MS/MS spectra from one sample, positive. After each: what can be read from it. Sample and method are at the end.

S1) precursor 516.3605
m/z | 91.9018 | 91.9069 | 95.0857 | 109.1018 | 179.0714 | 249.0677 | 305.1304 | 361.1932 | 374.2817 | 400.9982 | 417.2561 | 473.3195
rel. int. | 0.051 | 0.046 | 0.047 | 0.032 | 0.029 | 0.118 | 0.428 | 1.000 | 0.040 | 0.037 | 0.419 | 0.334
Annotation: Candidate ion formulas, none certain: C31H51NO3P+, score 0.21. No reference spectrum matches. RT = 544 s

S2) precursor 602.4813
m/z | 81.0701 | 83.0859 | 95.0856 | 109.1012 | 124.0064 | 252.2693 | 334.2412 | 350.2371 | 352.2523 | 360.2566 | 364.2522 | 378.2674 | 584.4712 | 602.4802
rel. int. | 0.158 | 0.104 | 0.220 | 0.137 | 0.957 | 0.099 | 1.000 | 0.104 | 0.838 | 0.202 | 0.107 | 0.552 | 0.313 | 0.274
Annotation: Tentatively CCCCCCCC=CCCCCCCCC(=O)NC(CS(=O)(=O)O)C(O)CCCCCCCCCCCCCC or a related isomer (C34H67NO5S, [M+H]+). Estimated probability 0.51. RT = 547 s.
Candidates, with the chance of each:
- CCCCCCCC=CCCCCCCCC(=O)NC(CS(=O)(=O)O)C(O)CCCCCCCCCCCCCC as [M+H]+, p=26%
- Sulfobacin A, CC(C)CCCCCCCCCCCC(O)CC(=O)NC(CS(=O)(=O)O)C(O)CCCCCCCCCCCC(C)C as [M+H-H2O]+, p=7%
- something else, p=67%
Fragment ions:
- 81.0701: C6H9+
- 83.0859: C6H11+
- 95.0856: C7H11+
- 109.1012: C8H13+
- 124.0064: C2H6NO3S+
- 252.2693: C17H34N+
- 334.2412: C17H36NO3S+
- 350.2371: C17H36NO4S+
- 352.2523: C17H38NO4S+
- 360.2566: C19H38NO3S+
- 364.2522: C18H38NO4S+
- 378.2674: C19H40NO4S+
- 584.4712: C34H66NO4S+
- 602.4802: precursor

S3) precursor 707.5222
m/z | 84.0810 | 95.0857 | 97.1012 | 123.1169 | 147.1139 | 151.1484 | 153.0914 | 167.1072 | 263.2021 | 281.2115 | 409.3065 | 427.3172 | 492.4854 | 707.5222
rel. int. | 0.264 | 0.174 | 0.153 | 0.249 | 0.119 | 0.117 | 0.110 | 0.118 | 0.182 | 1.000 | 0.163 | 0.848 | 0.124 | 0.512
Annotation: Likely formula C40H70N2O8 ([M+H]+, ion C40H71N2O8+). Estimated probability 0.81. RT = 547 s.
Fragment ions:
- 84.0810: C5H10N+
- 95.0857: C7H11+
- 97.1012: C7H13+
- 147.1139: C6H15N2O2+
- 151.1484: C11H19+
- 153.0914: C9H13O2+
- 167.1072: C10H15O2+
- 281.2115: C17H29O3+
- 409.3065: C23H41N2O4+
- 427.3172: C23H43N2O5+
- 707.5222: precursor

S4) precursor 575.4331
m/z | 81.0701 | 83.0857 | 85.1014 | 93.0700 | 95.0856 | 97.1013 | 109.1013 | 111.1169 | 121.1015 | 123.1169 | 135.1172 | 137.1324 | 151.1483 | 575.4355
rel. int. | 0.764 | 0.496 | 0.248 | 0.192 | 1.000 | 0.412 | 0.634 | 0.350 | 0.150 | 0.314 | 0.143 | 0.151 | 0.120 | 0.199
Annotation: Fragments with one fitting formula: 151.1483 C11H19+, 137.1324 C10H17+, 135.1172 C10H15+, 111.1169 C8H15+, 109.1013 C8H13+, 97.1013 C7H13+, 95.0856 C7H11+, 93.0700 C7H9+, 85.1014 C6H13+, 83.0857 C6H11+, 81.0701 C6H9+. Candidate ion formulas, none certain: C35H59O6+, score 0.27. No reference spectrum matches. RT = 547 s

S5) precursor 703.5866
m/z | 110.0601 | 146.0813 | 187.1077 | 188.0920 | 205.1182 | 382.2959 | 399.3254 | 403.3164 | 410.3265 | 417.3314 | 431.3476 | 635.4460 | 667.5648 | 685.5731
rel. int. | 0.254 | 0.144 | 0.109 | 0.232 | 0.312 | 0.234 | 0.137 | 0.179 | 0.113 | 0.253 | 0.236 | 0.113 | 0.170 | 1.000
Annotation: Mass differences fit 2 H2O to 667.5648. Fragments with one fitting formula: 146.0813 C6H12NO3+, 110.0601 C6H8NO+. Formula: undetermined. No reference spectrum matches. RT = 549 s

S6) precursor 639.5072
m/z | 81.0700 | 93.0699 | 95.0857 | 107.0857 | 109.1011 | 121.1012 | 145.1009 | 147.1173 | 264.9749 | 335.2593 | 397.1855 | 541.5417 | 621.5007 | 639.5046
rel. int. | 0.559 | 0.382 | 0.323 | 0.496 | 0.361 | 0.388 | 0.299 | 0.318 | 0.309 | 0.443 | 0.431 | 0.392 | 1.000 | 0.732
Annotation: Fragments with one fitting formula: 147.1173 C11H15+, 145.1009 C11H13+, 109.1011 C8H13+, 107.0857 C8H11+, 95.0857 C7H11+, 93.0699 C7H9+, 81.0700 C6H9+. Formula: undetermined. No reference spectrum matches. RT = 551 s

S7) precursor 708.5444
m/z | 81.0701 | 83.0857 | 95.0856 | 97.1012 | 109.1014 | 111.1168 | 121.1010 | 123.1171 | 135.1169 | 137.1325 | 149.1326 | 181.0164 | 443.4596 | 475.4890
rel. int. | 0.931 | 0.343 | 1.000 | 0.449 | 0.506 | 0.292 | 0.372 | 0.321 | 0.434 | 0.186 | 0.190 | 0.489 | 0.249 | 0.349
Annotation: Fragments with one fitting formula: 149.1326 C11H17+, 137.1325 C10H17+, 135.1169 C10H15+, 111.1168 C8H15+, 109.1014 C8H13+, 97.1012 C7H13+, 95.0856 C7H11+, 83.0857 C6H11+, 81.0701 C6H9+. Formula: undetermined. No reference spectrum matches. RT = 553 s

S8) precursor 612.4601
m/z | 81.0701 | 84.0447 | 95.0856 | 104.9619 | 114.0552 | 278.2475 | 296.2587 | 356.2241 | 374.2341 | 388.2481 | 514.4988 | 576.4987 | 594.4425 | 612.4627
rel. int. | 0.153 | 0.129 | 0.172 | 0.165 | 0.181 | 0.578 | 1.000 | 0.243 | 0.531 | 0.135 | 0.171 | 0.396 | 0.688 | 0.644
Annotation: Fragments with one fitting formula: 114.0552 C5H8NO2+, 95.0856 C7H11+, 84.0447 C4H6NO+, 81.0701 C6H9+. Formula: undetermined. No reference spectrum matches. RT = 555 s

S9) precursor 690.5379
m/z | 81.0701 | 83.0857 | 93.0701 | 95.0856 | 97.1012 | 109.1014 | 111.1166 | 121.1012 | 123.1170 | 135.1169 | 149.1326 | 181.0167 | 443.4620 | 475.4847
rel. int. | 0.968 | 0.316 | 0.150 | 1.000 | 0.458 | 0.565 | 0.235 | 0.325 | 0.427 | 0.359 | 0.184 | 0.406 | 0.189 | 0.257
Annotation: Fragments with one fitting formula: 149.1326 C11H17+, 135.1169 C10H15+, 111.1166 C8H15+, 109.1014 C8H13+, 97.1012 C7H13+, 95.0856 C7H11+, 93.0701 C7H9+, 83.0857 C6H11+, 81.0701 C6H9+. Formula: undetermined. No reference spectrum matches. RT = 555 s

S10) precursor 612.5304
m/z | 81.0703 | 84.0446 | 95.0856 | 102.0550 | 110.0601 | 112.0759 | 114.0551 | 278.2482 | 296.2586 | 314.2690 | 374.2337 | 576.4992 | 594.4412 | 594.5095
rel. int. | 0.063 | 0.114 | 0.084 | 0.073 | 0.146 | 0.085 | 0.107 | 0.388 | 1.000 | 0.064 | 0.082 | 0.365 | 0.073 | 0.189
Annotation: Fragments with one fitting formula: 114.0551 C5H8NO2+, 112.0759 C6H10NO+, 110.0601 C6H8NO+, 102.0550 C4H8NO2+, 95.0856 C7H11+, 84.0446 C4H6NO+, 81.0703 C6H9+. Formula: undetermined. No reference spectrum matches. RT = 557 s

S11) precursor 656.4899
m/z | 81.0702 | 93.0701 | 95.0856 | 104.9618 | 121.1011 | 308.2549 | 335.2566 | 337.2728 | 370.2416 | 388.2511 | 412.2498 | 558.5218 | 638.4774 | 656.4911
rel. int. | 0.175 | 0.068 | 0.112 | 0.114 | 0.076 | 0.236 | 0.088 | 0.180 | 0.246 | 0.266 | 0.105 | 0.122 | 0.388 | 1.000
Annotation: Likely formula C35H71NO6S ([M+Na]+, ion C35H71NNaO6S+). Estimated probability 0.75. RT = 557 s.
Fragment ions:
- 81.0702: C6H9+
- 93.0701: C7H9+
- 95.0856: C7H11+
- 104.9618: H2NaO3S+
- 335.2566: C19H36NaO3+
- 412.2498: C20H39NNaO4S+
- 558.5218: C35H69NNaO2+
- 638.4774: C35H69NNaO5S+
- 656.4911: precursor

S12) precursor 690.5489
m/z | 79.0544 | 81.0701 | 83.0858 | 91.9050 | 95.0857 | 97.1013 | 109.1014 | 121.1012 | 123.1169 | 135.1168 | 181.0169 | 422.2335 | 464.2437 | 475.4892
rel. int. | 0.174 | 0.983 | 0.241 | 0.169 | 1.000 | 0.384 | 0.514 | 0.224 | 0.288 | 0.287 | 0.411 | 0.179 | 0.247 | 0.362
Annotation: Fragments with one fitting formula: 135.1168 C10H15+, 109.1014 C8H13+, 97.1013 C7H13+, 95.0857 C7H11+, 83.0858 C6H11+, 81.0701 C6H9+, 79.0544 C6H7+. Formula: undetermined. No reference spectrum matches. RT = 562 s

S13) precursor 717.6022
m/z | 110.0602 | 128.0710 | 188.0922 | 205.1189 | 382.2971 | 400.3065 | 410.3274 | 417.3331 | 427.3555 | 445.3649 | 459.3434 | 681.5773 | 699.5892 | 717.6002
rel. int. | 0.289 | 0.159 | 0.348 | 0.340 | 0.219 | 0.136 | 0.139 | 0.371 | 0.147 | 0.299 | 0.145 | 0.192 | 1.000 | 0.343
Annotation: Candidate ion formulas, none certain: C40H81N2O8+, score 0.62. If right, neutral C40H80N2O8, [M+H]+. Under C40H81N2O8+: main product ions: 699.5892 C40H79N2O7+, 681.5773 C40H77N2O6+, 459.3434 C24H47N2O6+, 445.3649 C24H49N2O5+, 417.3331 C22H45N2O5+, 400.3065 C22H42NO5+, 382.2971 C22H40NO4+, 205.1189 C8H17N2O4+, 188.0922 C8H14NO4+, 128.0710 C6H10NO2+, 110.0602 C6H8NO+. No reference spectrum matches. RT = 565 s

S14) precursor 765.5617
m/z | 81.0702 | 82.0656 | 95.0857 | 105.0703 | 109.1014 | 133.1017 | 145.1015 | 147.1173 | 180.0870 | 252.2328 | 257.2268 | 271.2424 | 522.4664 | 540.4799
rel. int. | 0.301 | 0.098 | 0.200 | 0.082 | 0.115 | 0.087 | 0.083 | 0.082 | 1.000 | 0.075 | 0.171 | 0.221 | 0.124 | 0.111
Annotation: Fragments with one fitting formula: 147.1173 C11H15+, 145.1015 C11H13+, 133.1017 C10H13+, 109.1014 C8H13+, 105.0703 C8H9+, 95.0857 C7H11+, 82.0656 C5H8N+, 81.0702 C6H9+. Formula: undetermined. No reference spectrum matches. RT = 571 s

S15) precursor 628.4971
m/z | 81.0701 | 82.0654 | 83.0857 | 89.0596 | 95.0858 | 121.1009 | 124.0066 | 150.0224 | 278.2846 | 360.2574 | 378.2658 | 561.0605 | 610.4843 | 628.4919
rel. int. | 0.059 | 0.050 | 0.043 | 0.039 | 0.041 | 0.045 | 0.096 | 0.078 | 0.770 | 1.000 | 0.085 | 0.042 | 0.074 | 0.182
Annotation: Tentative composition C36H70NO5S+. Likely class: Fatty Acyls. Estimated probability 0.90. RT = 576 s.
Fragment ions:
- 81.0701: C6H9+
- 82.0654: C5H8N+
- 83.0857: C6H11+
- 95.0858: C7H11+
- 124.0066: C2H6NO3S+
- 150.0224: C4H8NO3S+
- 278.2846: C19H36N+
- 360.2574: C19H38NO3S+
- 628.4919: precursor

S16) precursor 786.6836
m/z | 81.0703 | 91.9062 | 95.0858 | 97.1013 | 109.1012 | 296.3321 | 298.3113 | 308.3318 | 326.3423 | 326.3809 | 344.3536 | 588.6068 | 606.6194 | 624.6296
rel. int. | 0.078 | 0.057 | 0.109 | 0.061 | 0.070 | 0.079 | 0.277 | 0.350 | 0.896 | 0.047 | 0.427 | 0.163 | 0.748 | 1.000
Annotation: A weak lead: HexCer 40:0;O2, C46H91NO8, [M+H]+. Estimated probability 0.52. RT = 593 s.
Fragment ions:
- 81.0703: C6H9+
- 95.0858: C7H11+
- 97.1013: C7H13+
- 109.1012: C8H13+
- 296.3321: C20H42N+
- 298.3113: C19H40NO+
- 308.3318: C21H42N+
- 326.3423: C21H44NO+
- 344.3536: C21H46NO2+
- 588.6068: C40H78NO+
- 606.6194: C40H80NO2+
- 624.6296: C40H82NO3+

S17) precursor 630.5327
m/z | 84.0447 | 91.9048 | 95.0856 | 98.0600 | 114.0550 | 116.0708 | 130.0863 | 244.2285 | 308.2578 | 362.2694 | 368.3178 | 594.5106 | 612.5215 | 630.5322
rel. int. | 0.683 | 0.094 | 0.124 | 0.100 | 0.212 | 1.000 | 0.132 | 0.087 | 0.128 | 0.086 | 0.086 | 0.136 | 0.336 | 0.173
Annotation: Likely formula C36H71NO7 ([M+H]+, ion C36H72NO7+). Estimated probability 0.81. RT = 597 s.
Fragment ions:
- 84.0447: C4H6NO+
- 95.0856: C7H11+
- 98.0600: C5H8NO+
- 114.0550: C5H8NO2+
- 116.0708: C5H10NO2+
- 130.0863: C6H12NO2+
- 308.2578: C19H34NO2+
- 594.5106: C36H68NO5+
- 612.5215: C36H70NO6+
- 630.5322: precursor

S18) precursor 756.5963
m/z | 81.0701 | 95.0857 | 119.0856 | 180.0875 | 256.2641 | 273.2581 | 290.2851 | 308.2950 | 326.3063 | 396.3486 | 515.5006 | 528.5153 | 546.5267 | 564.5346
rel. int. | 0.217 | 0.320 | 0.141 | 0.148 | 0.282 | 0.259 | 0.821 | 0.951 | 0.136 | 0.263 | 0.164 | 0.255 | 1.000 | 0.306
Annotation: Fragments with one fitting formula: 119.0856 C9H11+, 95.0857 C7H11+, 81.0701 C6H9+. Candidate ion formulas, none certain: C43H82NO9+, score 0.21. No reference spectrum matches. RT = 599 s

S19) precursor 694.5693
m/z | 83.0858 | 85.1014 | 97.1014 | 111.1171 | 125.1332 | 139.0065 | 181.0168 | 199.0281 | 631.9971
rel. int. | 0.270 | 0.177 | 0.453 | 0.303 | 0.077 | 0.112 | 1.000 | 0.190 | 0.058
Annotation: Fragments with one fitting formula: 125.1332 C9H17+, 111.1171 C8H15+, 97.1014 C7H13+, 85.1014 C6H13+, 83.0858 C6H11+. Formula: undetermined. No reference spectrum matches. RT = 600 s

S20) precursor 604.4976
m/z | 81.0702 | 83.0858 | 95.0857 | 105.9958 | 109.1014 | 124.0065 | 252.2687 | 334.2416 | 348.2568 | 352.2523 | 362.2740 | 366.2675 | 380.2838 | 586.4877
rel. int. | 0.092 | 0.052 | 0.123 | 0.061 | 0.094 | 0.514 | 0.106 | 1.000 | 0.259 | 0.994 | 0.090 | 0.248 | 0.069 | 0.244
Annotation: Likely formula C34H69NO5S ([M+H]+, ion C34H70NO5S+). Estimated probability 0.99. RT = 601 s.
Candidates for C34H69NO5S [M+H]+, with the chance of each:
- 2-(heptadecanoylamino)-3-hydroxyheptadecane-1-sulfonic acid, CCCCCCCCCCCCCCCCC(=O)NC(CS(=O)(=O)O)C(O)CCCCCCCCCCCCCC, p=16%
- something else, p=84%
Fragment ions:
- 81.0702: C6H9+
- 83.0858: C6H11+
- 95.0857: C7H11+
- 105.9958: C2H4NO2S+
- 109.1014: C8H13+
- 124.0065: C2H6NO3S+
- 252.2687: C17H34N+
- 334.2416: C17H36NO3S+
- 348.2568: C18H38NO3S+
- 352.2523: C17H38NO4S+
- 362.2740: C19H40NO3S+
- 366.2675: C18H40NO4S+
- 380.2838: C19H42NO4S+
- 586.4877: C34H68NO4S+

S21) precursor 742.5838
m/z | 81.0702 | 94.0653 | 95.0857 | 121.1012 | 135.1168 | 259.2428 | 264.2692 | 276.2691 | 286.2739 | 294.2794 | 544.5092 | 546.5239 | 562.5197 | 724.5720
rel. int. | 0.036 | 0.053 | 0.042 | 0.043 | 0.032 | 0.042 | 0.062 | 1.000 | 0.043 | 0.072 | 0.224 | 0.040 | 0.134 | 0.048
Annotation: Probably HexCer 36:2;O3, C42H79NO9, as [M+H]+. Estimated probability 0.89. RT = 605 s.
Fragment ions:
- 94.0653: C6H8N+
- 95.0857: C7H11+
- 259.2428: C19H31+
- 264.2692: C18H34N+
- 276.2691: C19H34N+
- 286.2739: C17H36NO2+
- 294.2794: C19H36NO+
- 544.5092: C36H66NO2+
- 546.5239: C36H68NO2+
- 562.5197: C36H68NO3+
- 724.5720: C42H78NO8+

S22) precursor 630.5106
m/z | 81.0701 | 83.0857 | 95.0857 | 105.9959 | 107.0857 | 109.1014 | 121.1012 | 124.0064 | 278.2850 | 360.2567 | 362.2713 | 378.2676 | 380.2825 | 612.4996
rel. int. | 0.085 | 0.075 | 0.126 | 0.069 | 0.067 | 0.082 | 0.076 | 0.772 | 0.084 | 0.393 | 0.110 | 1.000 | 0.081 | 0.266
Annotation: Likely formula C36H71NO5S ([M+H]+, ion C36H72NO5S+). Estimated probability 0.86. RT = 610 s.
Candidates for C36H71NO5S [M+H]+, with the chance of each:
- CCCCCCCCCCCCCCC=CC(O)C(CS(=O)(=O)O)NC(=O)CCCCCCCCCCCCCCCC, p=49%
- something else, p=51%
Fragment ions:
- 81.0701: C6H9+
- 83.0857: C6H11+
- 95.0857: C7H11+
- 105.9959: C2H4NO2S+
- 107.0857: C8H11+
- 109.1014: C8H13+
- 124.0064: C2H6NO3S+
- 278.2850: C19H36N+
- 360.2567: C19H38NO3S+
- 362.2713: C19H40NO3S+
- 378.2676: C19H40NO4S+
- 380.2825: C19H42NO4S+

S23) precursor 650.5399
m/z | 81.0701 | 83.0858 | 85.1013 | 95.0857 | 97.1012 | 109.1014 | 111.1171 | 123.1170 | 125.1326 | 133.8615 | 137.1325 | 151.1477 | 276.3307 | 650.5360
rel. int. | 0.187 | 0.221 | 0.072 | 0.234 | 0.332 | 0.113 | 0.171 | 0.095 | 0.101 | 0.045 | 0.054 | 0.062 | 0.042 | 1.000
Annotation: Fragments with one fitting formula: 151.1477 C11H19+, 137.1325 C10H17+, 125.1326 C9H17+, 111.1171 C8H15+, 109.1014 C8H13+, 97.1012 C7H13+, 95.0857 C7H11+, 85.1013 C6H13+, 83.0858 C6H11+, 81.0701 C6H9+. Formula: undetermined. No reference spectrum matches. RT = 616 s

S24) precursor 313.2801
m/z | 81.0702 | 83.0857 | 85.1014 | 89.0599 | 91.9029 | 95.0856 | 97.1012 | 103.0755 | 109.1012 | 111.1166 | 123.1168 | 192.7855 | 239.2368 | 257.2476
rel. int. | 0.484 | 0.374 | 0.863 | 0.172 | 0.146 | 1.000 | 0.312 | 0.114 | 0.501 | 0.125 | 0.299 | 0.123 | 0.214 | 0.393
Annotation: Fragments with one fitting formula: 111.1166 C8H15+, 109.1012 C8H13+, 103.0755 C5H11O2+, 97.1012 C7H13+, 95.0856 C7H11+, 89.0599 C4H9O2+, 85.1014 C6H13+, 83.0857 C6H11+, 81.0702 C6H9+. Formula: undetermined. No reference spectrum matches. RT = 617 s

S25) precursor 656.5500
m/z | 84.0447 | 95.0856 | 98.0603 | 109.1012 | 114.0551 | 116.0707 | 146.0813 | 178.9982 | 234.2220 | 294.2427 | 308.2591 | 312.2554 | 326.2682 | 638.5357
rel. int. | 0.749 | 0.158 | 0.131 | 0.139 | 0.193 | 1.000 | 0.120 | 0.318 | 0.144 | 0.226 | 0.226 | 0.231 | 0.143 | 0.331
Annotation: Likely formula C38H73NO7 ([M+H]+, ion C38H74NO7+). Estimated probability 0.81. RT = 618 s.
Fragment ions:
- 84.0447: C4H6NO+
- 95.0856: C7H11+
- 98.0603: C5H8NO+
- 109.1012: C8H13+
- 114.0551: C5H8NO2+
- 116.0707: C5H10NO2+
- 146.0813: C6H12NO3+
- 234.2220: C16H28N+
- 294.2427: C18H32NO2+
- 308.2591: C19H34NO2+
- 326.2682: C19H36NO3+
- 638.5357: C38H72NO6+

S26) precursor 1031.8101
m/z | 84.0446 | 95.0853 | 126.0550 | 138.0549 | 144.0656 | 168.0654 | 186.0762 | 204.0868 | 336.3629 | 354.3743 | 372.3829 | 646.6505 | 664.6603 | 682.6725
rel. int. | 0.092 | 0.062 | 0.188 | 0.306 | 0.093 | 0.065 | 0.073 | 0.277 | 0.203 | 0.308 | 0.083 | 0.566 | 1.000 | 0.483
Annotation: Fragments with one fitting formula: 144.0656 C6H10NO3+, 138.0549 C7H8NO2+, 126.0550 C6H8NO2+, 95.0853 C7H11+, 84.0446 C4H6NO+. Formula: undetermined. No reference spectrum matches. RT = 624 s

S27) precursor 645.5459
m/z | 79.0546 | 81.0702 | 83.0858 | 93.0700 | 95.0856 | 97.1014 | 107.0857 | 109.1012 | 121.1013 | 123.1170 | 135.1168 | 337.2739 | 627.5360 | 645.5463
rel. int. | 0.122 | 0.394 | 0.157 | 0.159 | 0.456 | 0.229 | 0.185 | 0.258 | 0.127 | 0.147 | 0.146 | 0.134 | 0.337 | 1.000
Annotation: Tentative composition C41H73O5+. Estimated probability 0.86. RT = 630 s.
Fragment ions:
- 79.0546: C6H7+
- 81.0702: C6H9+
- 83.0858: C6H11+
- 93.0700: C7H9+
- 95.0856: C7H11+
- 97.1014: C7H13+
- 107.0857: C8H11+
- 109.1012: C8H13+
- 135.1168: C10H15+
- 337.2739: C21H37O3+
- 627.5360: C41H71O4+
- 645.5463: precursor

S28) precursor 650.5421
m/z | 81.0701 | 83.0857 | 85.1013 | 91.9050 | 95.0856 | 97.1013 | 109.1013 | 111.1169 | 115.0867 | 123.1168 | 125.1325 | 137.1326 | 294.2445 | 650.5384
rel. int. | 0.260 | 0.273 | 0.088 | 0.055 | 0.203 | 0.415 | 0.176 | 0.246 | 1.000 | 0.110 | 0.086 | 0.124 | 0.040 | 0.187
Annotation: Fragments with one fitting formula: 137.1326 C10H17+, 125.1325 C9H17+, 115.0867 C5H11N2O+, 111.1169 C8H15+, 109.1013 C8H13+, 97.1013 C7H13+, 95.0856 C7H11+, 85.1013 C6H13+, 83.0857 C6H11+, 81.0701 C6H9+. Formula: undetermined. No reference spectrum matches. RT = 652 s

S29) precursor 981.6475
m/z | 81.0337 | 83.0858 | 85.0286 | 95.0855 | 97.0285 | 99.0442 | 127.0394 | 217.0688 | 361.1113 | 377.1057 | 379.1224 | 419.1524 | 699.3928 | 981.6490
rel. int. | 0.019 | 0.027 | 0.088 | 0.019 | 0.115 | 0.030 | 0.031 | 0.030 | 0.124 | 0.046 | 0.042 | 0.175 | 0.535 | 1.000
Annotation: Fragments with one fitting formula: 127.0394 C6H7O3+, 99.0442 C5H7O2+, 97.0285 C5H5O2+, 85.0286 C4H5O2+, 83.0858 C6H11+. Formula: undetermined. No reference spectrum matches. RT = 668 s

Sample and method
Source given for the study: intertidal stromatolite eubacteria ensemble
Mass spectrometer: Q Exactive
Preparation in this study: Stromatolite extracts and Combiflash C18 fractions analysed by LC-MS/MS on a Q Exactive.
This injection: setting: intertidal pool
Title: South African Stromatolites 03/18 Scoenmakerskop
